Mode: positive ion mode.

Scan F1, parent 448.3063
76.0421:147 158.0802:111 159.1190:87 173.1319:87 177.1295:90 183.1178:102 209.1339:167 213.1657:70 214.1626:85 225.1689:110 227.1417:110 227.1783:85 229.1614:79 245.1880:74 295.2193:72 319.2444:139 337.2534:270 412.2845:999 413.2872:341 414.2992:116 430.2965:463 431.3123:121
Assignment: [M+H-H2O]+ of C26H43NO6; best candidate, uncertain: glycocholic acid, CC(CCC(=O)NCC(=O)O)C1CCC2C3C(O)CC4CC(O)CCC4(C)C3CC(O)C12C. Class: Steroids and steroid derivatives. (p = 0.60). Retention 249 s.
Peak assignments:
158.0802: C7H12NO3+
159.1190: C12H15+
173.1319: C13H17+
177.1295: C12H17O+
183.1178: C14H15+
209.1339: C16H17+
213.1657: C16H21+
227.1417: C16H19O+
227.1783: C17H23+
229.1614: C16H21O+
245.1880: C17H25O+
319.2444: C24H31+
337.2534: C24H33O+
412.2845: C26H38NO3+
430.2965: C26H40NO4+
Candidates, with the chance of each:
0.60 glycocholic acid, CC(CCC(=O)NCC(=O)O)C1CCC2C3C(O)CC4CC(O)CCC4(C)C3CC(O)C12C as [M+H-H2O]+
0.07 7-oxo-glycolithocholate, CC(CCC(=O)NCC(=O)O)C1CCC2C3C(=O)CC4CC(O)CCC4(C)C3CCC12C as [M+H]+
0.33 something else

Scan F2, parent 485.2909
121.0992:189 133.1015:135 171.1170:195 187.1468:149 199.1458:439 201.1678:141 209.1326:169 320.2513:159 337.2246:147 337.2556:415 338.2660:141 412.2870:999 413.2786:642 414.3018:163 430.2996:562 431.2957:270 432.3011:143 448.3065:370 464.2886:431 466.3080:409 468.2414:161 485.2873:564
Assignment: Tentative composition C27H42NaO6+. Another ion of the same compound would help confirm this. Much of the strong signal is not assigned to this ion. Retention 249 s.

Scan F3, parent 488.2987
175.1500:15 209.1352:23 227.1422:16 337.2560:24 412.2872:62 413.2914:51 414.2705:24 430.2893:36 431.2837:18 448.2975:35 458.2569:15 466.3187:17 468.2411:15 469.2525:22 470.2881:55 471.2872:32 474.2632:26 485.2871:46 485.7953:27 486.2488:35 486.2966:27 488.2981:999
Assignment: [M+Na]+ of C26H43NO6; a weak lead is glycocholic acid, CC(CCC(=O)NCC(=O)O)C1CCC2C3C(O)CC4CC(O)CCC4(C)C3CC(O)C12C or something close to it. Retention 250 s.

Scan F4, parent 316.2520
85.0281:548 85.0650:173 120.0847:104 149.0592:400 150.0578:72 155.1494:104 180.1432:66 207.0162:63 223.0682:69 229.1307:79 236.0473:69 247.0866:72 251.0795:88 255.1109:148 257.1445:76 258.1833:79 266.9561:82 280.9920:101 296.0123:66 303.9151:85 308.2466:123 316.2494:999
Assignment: Composition C17H34NO4+; not identified further. A better scan would help confirm this. Retention 256 s.

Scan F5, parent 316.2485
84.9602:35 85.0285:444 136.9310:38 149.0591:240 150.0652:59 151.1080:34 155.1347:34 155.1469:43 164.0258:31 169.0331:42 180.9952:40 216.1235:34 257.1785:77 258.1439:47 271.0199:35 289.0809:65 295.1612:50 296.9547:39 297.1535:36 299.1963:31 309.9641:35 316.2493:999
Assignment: Tentative composition C17H34NO4+. (p = 0.84). Retention 257 s.
Peak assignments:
85.0285: C4H5O2+
149.0591: C9H9O2+
216.1235: C10H18NO4+
257.1785: C14H25O4+
316.2493: C17H34NO4+ precursor

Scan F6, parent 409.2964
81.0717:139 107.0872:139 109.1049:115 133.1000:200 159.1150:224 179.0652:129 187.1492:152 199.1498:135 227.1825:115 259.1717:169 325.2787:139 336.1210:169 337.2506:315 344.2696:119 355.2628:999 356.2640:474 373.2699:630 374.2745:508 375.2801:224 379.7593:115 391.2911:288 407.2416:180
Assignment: Composition C24H41O5+; not identified further. Much of the strong signal is not assigned to this ion. Retention 265 s.

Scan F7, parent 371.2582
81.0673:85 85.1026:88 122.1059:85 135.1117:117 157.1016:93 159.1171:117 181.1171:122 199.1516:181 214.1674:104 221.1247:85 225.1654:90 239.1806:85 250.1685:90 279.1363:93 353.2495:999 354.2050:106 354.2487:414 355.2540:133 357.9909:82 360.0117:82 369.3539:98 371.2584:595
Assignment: Tentative composition C24H35O3+. May be an in-source fragment. Retention 268 s.

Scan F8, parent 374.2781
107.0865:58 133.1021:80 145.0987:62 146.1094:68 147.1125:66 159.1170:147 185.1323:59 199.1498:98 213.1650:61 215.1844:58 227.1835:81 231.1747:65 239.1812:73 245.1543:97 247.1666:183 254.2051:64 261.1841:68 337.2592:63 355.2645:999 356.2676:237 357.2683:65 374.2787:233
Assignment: Candidate ion formulas, none certain: C22H36N3O2+ (score 0.60, explains 84%). The first would be C22H35N3O2 as [M+H]+. If C22H36N3O2+: main product ions: 261.1841 C17H25O2+, 245.1543 C16H21O2+, 239.1812 C18H23+, 231.1747 C16H23O+, 213.1650 C16H21+, 199.1498 C15H19+, 185.1323 C14H17+, 159.1170 C12H15+, 147.1125 C6H15N2O2+, 145.0987 C6H13N2O2+, 133.1021 C10H13+, 107.0865 C8H11+. Retention 271 s.

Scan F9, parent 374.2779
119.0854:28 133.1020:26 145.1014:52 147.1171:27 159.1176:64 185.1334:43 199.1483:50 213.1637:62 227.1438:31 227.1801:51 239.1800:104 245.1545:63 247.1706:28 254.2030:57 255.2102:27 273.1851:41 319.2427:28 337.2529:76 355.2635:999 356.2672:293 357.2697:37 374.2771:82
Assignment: Candidate ion formulas, none certain: C22H36N3O2+ (score 0.58, explains 96%). The first would be C22H35N3O2 as [M+H]+. If C22H36N3O2+: main product ions: 273.1851 C18H25O2+, 245.1545 C16H21O2+, 239.1800 C18H23+, 227.1801 C17H23+, 213.1637 C16H21+, 199.1483 C15H19+, 185.1334 C14H17+, 159.1176 C12H15+, 145.1014 C11H13+. Retention 271 s.

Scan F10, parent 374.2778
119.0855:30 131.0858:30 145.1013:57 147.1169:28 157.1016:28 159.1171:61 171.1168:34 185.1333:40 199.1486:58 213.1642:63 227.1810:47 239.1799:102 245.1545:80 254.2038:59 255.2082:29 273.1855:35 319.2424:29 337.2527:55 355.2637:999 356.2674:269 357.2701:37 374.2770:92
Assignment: Candidate ion formulas, none certain: C22H36N3O2+ (score 0.54, explains 96%). The first would be C22H35N3O2 as [M+H]+. If C22H36N3O2+: fragment formulas: 245.1545 C16H21O2+, 239.1799 C18H23+, 227.1810 C17H23+, 213.1642 C16H21+, 199.1486 C15H19+, 159.1171 C12H15+, 145.1013 C11H13+. Retention 272 s.

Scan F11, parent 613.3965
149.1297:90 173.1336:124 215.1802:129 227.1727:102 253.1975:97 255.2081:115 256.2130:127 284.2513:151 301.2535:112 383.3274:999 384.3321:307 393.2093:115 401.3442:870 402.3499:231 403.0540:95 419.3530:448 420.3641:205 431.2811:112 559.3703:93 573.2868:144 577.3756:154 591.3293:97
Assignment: Composition C33H57O10+; not identified further. (p = 0.93). Retention 274 s.
Peak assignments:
173.1336: C13H17+
215.1802: C16H23+
253.1975: C19H25+
301.2535: C21H33O+
393.2093: C18H33O9+
401.3442: C27H45O2+
419.3530: C27H47O3+
559.3703: C33H51O7+
577.3756: C33H53O8+

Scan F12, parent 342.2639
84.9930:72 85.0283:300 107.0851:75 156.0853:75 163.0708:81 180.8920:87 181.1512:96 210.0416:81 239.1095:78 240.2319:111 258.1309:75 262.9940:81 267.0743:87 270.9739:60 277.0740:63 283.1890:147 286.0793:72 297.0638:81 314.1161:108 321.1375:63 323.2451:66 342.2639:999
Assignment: Tentative composition C19H36NO4+. Retention 275 s.

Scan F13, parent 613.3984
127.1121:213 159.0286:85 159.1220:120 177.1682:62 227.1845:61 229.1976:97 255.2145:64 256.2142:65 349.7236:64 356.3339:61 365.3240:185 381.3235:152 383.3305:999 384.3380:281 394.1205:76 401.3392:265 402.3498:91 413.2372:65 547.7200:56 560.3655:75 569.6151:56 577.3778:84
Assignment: Tentative composition C33H57O10+. (p = 0.65). Retention 277 s.
Peak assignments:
127.1121: C8H15O+
159.0286: C6H7O5+
229.1976: C17H25+
255.2145: C19H27+
383.3305: C27H43O+
401.3392: C27H45O2+
413.2372: C18H37O10+
577.3778: C33H53O8+
Candidates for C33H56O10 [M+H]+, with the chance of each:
0.20 cholestane-3,7,12,25-tetrol-3-glucuronide, CC(CCCC(C)(C)O)C1CCC2C3C(O)CC4CC(OC5OC(C(=O)O)C(O)C(O)C5O)CCC4(C)C3CC(O)C12C
0.80 something else

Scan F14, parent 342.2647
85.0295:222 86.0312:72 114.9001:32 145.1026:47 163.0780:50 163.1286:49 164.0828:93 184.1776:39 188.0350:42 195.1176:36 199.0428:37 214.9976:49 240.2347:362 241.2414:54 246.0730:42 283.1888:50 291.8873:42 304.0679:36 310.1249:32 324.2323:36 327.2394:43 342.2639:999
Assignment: Composition C19H36NO4+; not identified further. A better scan would help confirm this. (p = 0.93). Retention 277 s.
Peak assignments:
85.0295: C4H5O2+
145.1026: C11H13+
240.2347: C15H30NO+
283.1888: C16H27O4+
342.2639: C19H36NO4+ precursor

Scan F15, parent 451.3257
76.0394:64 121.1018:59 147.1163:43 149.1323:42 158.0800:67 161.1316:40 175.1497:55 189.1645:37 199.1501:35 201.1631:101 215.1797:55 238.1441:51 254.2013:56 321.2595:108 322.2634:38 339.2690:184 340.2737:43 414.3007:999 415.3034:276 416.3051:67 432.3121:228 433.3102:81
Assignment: [M+H]+ of C26H43NO5; probably Glycoursodeoxycholic acid, CC(CCC(=O)NCC(=O)O)C1CCC2C3C(O)CC4CC(O)CCC4(C)C3CCC12C or a near isomer. What was isolated is the M+1 isotope of that ion. (p = 0.88). Retention 278 s.

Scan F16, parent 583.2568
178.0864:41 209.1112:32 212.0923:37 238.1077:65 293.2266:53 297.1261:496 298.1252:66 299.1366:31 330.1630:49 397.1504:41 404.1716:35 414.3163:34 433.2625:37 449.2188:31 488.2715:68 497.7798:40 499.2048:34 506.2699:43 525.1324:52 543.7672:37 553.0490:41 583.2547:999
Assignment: Tentative composition C33H35N4O6+. (p = 0.66). Retention 278 s.
Peak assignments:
178.0864: C10H12NO2+
212.0923: C10H14NO4+
238.1077: C12H16NO4+
298.1252: C21H16NO+
330.1630: C21H20N3O+
397.1504: C20H21N4O5+
583.2547: C33H35N4O6+ precursor

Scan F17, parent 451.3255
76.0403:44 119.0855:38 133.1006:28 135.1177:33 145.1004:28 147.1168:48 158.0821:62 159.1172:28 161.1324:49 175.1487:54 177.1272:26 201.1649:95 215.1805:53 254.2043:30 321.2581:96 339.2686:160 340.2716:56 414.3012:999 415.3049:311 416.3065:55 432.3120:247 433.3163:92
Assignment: [M+H]+ of C26H43NO5; probably Glycoursodeoxycholic acid, CC(CCC(=O)NCC(=O)O)C1CCC2C3C(O)CC4CC(O)CCC4(C)C3CCC12C or a near isomer. What was isolated is the M+1 isotope of that ion. (p = 0.86). Retention 279 s.

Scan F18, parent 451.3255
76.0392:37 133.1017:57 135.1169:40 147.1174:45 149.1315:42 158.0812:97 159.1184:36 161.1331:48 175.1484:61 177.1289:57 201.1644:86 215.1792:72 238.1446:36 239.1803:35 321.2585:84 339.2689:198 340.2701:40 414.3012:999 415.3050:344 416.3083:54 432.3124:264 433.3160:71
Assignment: [M+H]+ of C26H43NO5: Glycoursodeoxycholic acid, CC(CCC(=O)NCC(=O)O)C1CCC2C3C(O)CC4CC(O)CCC4(C)C3CCC12C, or an isomer much like it. Class: Steroids and steroid derivatives. What was isolated is the M+1 isotope of that ion. (p = 0.93). Retention 281 s.

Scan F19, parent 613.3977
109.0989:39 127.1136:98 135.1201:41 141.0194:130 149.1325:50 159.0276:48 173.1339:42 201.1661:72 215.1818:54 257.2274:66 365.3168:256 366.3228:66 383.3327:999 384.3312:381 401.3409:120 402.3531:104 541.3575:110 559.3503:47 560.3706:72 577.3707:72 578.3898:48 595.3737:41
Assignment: [M+H]+ of C33H56O10; a weak lead is cholestane-3,7,12,25-tetrol-3-glucuronide, CC(CCCC(C)(C)O)C1CCC2C3C(O)CC4CC(OC5OC(C(=O)O)C(O)C(O)C5O)CCC4(C)C3CC(O)C12C or something close to it. Class: Steroids and steroid derivatives. (p = 0.51). Retention 290 s.
Peak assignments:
127.1136: C8H15O+
141.0194: C6H5O4+
149.1325: C11H17+
159.0276: C6H7O5+
173.1339: C13H17+
201.1661: C15H21+
215.1818: C16H23+
257.2274: C19H29+
383.3327: C27H43O+
401.3409: C27H45O2+
541.3575: C33H49O6+
559.3503: C29H51O10+
577.3707: C33H53O8+
Candidates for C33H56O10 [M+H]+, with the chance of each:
0.19 cholestane-3,7,12,25-tetrol-3-glucuronide, CC(CCCC(C)(C)O)C1CCC2C3C(O)CC4CC(OC5OC(C(=O)O)C(O)C(O)C5O)CCC4(C)C3CC(O)C12C
0.81 something else

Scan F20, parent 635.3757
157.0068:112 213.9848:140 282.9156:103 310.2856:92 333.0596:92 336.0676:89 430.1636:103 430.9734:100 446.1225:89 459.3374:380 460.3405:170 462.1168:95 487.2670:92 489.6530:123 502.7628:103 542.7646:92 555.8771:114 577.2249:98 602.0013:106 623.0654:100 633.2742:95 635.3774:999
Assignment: Tentative composition C33H56NaO10+. A better scan would help confirm this. Retention 290 s.

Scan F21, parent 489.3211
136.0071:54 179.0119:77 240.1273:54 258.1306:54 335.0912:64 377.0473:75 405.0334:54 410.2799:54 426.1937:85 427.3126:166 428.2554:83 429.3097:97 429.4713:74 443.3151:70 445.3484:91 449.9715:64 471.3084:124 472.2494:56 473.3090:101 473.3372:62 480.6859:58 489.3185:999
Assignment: Tentative composition C27H46NaO6+. Another ion of the same compound would help confirm this. Retention 290 s.

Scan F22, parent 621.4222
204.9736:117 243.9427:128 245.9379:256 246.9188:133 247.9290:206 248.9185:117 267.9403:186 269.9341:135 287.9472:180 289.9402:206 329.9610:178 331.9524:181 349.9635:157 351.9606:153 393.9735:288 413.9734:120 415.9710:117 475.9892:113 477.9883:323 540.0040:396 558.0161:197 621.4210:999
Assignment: Composition C30H62NaO11+; not identified further. Another ion of the same compound would help confirm this. Much of the strong signal is not assigned to this ion. Retention 290 s.

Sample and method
Sample origin: Homo sapiens
MS platform: impact
Preparation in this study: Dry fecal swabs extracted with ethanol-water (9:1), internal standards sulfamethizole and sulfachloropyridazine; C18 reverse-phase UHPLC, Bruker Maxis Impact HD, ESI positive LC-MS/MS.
Clinical group: healthy
Extract: ethanol-water (9:1)
Material: feces
Time: day 0
Method: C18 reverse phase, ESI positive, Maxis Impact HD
Project: Malawi Legume Study
Repository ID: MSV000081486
